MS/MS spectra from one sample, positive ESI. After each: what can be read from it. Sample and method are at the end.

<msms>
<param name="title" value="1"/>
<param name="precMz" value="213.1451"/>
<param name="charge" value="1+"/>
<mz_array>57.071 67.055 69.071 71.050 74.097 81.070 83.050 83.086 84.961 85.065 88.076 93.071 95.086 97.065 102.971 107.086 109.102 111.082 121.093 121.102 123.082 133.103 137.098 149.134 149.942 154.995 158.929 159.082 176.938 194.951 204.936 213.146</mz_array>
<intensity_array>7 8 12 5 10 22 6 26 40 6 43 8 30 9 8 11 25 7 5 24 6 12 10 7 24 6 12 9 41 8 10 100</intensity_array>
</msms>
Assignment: Ion formula probably C10H22NaO3+. Another ion of the same compound would help confirm this. Eluted at 211 s.

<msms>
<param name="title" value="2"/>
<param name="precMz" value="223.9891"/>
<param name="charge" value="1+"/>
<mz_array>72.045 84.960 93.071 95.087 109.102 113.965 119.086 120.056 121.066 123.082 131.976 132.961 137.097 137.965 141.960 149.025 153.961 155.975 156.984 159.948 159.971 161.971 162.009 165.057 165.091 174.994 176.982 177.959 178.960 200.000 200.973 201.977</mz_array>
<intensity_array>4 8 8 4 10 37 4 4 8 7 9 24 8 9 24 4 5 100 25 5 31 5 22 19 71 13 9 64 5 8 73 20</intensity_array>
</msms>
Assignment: Likely inorganic or metal-containing ion. Eluted at 215 s.

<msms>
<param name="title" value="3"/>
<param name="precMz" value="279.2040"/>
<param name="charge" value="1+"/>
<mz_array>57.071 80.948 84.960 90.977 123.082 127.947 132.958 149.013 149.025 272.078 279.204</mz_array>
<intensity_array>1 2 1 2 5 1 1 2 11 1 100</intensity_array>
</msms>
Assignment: The ion is C14H28N2NaO2+. Another ion of the same compound would help confirm this. Eluted at 216 s.

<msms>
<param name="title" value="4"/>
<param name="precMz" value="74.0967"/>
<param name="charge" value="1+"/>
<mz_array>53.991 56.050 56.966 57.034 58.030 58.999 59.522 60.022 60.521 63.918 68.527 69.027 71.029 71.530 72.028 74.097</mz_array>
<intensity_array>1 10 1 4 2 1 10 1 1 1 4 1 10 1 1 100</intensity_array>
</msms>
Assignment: Ion formula probably C4H12N+. Eluted at 200 s.

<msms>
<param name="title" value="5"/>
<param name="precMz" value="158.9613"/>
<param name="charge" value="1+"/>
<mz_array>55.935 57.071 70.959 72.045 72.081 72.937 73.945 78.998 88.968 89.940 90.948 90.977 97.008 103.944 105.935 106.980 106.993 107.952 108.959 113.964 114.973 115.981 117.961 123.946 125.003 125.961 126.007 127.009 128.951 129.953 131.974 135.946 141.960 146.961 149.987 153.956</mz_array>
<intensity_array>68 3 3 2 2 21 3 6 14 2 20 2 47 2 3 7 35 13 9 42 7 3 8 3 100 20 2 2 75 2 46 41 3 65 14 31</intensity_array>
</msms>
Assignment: Likely inorganic or metal-containing ion. Eluted at 202 s.

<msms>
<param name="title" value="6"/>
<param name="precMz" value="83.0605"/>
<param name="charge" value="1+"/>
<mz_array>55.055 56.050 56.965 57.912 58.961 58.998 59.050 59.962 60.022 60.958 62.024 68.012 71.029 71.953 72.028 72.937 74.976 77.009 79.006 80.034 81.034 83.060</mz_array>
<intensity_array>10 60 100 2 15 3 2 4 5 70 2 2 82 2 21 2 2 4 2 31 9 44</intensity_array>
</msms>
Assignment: Ion formula probably C4H7N2+. The call may need more than this one scan. Some main peaks are unassigned, so the spectrum may be mixed. Eluted at 201 s.

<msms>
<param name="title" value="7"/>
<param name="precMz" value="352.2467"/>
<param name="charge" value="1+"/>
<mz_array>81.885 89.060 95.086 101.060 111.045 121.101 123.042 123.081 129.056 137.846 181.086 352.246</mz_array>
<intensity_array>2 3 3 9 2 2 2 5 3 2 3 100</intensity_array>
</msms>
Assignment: By mass alone: 129.056 C6H9O3+, 123.081 C8H11O+, 121.101 C9H13+, 101.060 C5H9O2+, 95.086 C7H11+, 89.060 C4H9O2+. Possible markers: 89.060 (polyethylene glycol unit). Ranked ion formulas (unconfirmed): C20H34NO4+, score 0.39. Eluted at 206 s.

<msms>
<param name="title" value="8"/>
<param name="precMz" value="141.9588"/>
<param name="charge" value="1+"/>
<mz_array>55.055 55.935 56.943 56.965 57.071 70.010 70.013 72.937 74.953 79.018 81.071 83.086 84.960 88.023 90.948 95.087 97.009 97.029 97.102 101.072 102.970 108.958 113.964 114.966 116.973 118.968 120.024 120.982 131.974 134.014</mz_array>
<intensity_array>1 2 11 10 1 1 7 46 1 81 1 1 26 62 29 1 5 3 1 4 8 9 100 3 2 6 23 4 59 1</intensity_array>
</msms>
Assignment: Likely inorganic or metal-containing ion. Eluted at 200 s.

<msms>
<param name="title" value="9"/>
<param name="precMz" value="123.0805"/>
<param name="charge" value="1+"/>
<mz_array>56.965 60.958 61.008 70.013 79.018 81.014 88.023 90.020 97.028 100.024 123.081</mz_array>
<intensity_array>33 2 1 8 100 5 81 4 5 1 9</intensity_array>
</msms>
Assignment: C8H11O+; most likely C8H10O as [M+H]+. No structure assigned. Some main peaks are unassigned, so the spectrum may be mixed. Eluted at 209 s.

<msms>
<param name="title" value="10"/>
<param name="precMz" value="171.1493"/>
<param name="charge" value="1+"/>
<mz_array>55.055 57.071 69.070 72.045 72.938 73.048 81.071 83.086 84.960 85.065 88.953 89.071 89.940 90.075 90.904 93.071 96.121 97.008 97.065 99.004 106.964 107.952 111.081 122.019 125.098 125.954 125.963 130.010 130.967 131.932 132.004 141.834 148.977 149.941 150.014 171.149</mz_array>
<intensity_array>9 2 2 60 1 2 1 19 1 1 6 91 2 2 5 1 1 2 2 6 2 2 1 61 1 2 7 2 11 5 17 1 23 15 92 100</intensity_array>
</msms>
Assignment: The ion is C9H19N2O+. This scan alone may not settle the call. Eluted at 215 s.

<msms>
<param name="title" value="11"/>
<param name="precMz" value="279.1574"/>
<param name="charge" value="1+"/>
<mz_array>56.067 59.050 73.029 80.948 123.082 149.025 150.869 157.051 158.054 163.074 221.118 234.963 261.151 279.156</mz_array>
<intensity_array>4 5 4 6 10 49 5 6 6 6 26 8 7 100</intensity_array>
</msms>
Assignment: The ion is C14H24NaO4+. This scan alone may not settle the call. Eluted at 209 s.

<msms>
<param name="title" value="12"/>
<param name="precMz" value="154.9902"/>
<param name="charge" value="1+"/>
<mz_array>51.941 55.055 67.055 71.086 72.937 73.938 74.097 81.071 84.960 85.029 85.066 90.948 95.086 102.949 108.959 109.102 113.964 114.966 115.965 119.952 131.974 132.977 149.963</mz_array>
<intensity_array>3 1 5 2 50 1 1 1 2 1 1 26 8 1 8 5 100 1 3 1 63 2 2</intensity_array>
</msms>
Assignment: Likely inorganic or metal-containing ion. Eluted at 212 s.

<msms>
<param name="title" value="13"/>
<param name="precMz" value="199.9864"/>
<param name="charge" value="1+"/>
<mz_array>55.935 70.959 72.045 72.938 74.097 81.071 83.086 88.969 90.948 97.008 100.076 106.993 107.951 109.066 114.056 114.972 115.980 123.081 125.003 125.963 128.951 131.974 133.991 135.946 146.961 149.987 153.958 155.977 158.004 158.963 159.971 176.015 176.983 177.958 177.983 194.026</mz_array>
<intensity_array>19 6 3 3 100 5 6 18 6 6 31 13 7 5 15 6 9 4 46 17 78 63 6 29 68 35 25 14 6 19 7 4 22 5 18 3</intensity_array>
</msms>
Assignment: Likely inorganic or metal-containing ion. Eluted at 215 s.

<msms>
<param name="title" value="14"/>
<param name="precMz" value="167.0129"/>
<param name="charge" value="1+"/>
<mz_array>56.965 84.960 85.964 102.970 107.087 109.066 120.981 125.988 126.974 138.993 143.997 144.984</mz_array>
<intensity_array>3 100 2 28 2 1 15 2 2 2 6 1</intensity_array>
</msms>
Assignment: Probably not a sample metabolite as such: calcium adduct ion, CaC5H7N2O2+. Eluted at 201 s.

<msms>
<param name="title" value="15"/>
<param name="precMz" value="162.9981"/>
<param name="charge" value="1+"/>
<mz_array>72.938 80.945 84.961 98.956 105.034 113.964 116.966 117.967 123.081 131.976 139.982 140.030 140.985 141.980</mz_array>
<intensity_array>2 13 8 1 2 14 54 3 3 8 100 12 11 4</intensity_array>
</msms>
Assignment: Likely inorganic or metal-containing ion. Eluted at 202 s.

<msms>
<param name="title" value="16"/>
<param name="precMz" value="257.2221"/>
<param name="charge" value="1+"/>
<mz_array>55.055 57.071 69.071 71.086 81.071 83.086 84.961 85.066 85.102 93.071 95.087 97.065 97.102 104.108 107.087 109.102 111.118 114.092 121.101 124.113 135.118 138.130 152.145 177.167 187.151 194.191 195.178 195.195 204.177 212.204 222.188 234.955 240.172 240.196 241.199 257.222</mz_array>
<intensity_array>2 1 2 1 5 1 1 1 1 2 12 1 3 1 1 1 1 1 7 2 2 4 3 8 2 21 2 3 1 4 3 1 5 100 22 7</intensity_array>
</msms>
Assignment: C14H29N2O2+; most likely C14H28N2O2 as [M+H]+. No structure assigned. Likely class: Fatty Acyls. Eluted at 216 s.
Annotated peaks: 257.222 precursor | 240.196 C14H26NO2+ | 194.191 C13H24N+ | 121.101 C9H13+ | 95.087 C7H11+ | 81.071 C6H9+
Ranked candidates: tetradecanediamide, NC(=O)CCCCCCCCCCCCC(N)=O as [M+H]+: 44% | 13-cyanotridecanoic acid, N#CCCCCCCCCCCCCC(=O)O as [M+NH4]+: 7% | not listed: 49%

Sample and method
Source: Mus musculus
MS platform: Q-Exactive
Preparation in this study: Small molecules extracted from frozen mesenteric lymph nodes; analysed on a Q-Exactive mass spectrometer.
This injection: medium: high-fat diet; latitude and longitude as deposited: 32.84 N, 117.26 W; genotype: LDLR knockout; material: mesenteric lymph node; time: 6 weeks; treatment: IHH exposure in chamber
Dataset: Mouse Mesenteric Lymph Node Metabolites
MassIVE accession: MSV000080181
